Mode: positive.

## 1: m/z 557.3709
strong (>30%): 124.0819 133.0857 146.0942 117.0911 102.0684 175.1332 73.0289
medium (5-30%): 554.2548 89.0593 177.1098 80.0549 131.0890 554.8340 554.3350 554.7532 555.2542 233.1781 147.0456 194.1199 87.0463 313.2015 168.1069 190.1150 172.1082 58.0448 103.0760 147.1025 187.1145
Low-mass fragments fit 147.1025 C7H15O3+, 103.0760 C5H11O2+, 89.0593 C4H9O2+, 73.0289 C3H5O2+. Often a marker: 89.0593 (polyethylene glycol unit); isomers are possible. tR 5.9 min.

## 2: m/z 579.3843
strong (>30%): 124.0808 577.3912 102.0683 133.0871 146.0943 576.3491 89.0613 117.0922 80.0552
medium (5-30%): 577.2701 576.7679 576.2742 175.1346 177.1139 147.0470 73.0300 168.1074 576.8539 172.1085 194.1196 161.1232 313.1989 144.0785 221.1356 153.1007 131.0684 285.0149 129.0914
Low-mass fragments fit 129.0914 C7H13O2+. tR 5.9 min.

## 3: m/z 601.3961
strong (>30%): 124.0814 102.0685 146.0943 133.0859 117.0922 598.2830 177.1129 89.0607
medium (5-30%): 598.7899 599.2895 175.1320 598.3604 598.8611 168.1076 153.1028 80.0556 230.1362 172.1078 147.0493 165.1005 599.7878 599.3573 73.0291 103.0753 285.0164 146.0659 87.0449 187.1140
Low-mass fragments fit 172.1078 C7H14N3O2+, 153.1028 C8H13N2O+, 89.0607 C4H9O2+, 87.0449 C4H7O2+, 73.0291 C3H5O2+. Often a marker: 89.0607 (polyethylene glycol unit); isomers are possible. tR 5.9 min.

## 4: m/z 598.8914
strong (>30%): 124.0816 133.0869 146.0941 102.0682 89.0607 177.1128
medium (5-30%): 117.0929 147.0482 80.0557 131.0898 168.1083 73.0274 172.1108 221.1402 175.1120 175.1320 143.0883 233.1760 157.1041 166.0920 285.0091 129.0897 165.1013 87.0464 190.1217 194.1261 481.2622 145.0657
Low-mass fragments fit 89.0607 C4H9O2+. Often a marker: 89.0607 (polyethylene glycol unit); isomers are possible. tR 6.0 min.

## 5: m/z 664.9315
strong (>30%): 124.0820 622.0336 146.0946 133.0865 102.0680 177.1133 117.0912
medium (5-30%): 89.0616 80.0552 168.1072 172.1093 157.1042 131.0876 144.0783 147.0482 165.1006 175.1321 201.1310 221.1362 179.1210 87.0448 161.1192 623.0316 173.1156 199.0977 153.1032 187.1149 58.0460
Low-mass fragments fit 153.1032 C8H13N2O+, 87.0448 C4H7O2+. tR 6.0 min.

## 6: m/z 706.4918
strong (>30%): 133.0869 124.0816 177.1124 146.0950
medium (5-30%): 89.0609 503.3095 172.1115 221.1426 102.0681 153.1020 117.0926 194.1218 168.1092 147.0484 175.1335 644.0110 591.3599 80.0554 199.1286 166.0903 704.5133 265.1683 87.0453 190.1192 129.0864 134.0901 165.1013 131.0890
Low-mass fragments fit 172.1115 C12H14N+. tR 6.0 min.

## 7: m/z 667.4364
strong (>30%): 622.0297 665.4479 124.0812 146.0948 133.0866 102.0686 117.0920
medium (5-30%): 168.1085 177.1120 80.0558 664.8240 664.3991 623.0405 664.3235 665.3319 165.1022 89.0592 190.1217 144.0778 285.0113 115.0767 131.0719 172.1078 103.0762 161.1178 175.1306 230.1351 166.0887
Low-mass fragments fit 172.1078 C7H14N3O2+, 161.1178 C8H17O3+, 117.0920 C6H13O2+, 103.0762 C5H11O2+, 89.0592 C4H9O2+. tR 6.0 min.

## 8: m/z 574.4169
strong (>30%): 133.0862 89.0612 177.1130
medium (5-30%): 143.1439 [C9H19O+] 187.1733 146.0943 102.0684 134.0907 557.3950 124.0823 221.1373 [C10H21O5+] 117.0923 168.1078 231.1959 [C13H27O3+] 574.4238 178.1194 147.0483 371.2330 558.3953 327.2016 [C14H31O8+] 131.0699 [C6H11O3+] 283.1767 [C12H27O7+] 459.2814 [C20H43O11+] 265.1692 166.0905 99.1198 525.2900 572.0430
Ion C27H60NO11+, likely [M+NH4]+ of C27H56O11; structure open. Likely class: Organooxygen compounds. tR 6.0 min.
Chance of each structure for C27H56O11 [M+NH4]+: 0.38 CCCCCCCOCCOCCOCCOCCOCCOCCOCCOCCOCCOCCO; 0.62 something else

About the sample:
Source given for the study: food metagenome
MS platform: maXis
Preparation in this study: Standard ethanol extraction of liquid foods; C18 reversed-phase UHPLC on a Bruker maXis Impact, positive polarity data-dependent MS/MS.
Extract: ethanol
Method: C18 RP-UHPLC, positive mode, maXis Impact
Study: GFOP - Food - Plate8 normalLQ
Keywords: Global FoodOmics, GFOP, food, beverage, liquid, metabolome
